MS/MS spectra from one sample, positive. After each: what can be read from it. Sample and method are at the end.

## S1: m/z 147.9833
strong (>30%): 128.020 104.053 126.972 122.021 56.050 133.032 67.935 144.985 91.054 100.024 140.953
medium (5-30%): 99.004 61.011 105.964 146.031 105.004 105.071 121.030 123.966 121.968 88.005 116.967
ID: No confident match or formula. Retention time: 4.1 min.

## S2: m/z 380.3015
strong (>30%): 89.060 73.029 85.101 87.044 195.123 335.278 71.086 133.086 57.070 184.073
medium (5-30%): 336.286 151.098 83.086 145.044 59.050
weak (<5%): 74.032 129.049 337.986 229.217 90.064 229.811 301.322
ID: Low-mass fragments fit 89.060 C4H9O2+, 87.044 C4H7O2+, 85.101 C6H13+, 83.086 C6H11+, 73.029 C3H5O2+, 71.086 C5H11+, 59.050 C3H7O+, 57.070 C4H9+. Possible markers: 89.060 (polyethylene glycol unit). Ranked ion formulas (unconfirmed): C19H42NO6+ 0.38. Retention time: 5.4 min.

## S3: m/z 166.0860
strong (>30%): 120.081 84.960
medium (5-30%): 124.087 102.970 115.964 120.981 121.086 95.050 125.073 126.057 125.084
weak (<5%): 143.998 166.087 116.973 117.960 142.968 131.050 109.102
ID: [M+H]+ of C9H11NO2; probably Phenylalanine, NC(Cc1ccccc1)C(=O)O or a near isomer. Much of the strong signal is not assigned to this ion. Retention time: 5.3 min.

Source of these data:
Acquired on: Q-Exactive
This injection: run type: blank
Dataset: Mouse Fecal Metabolites
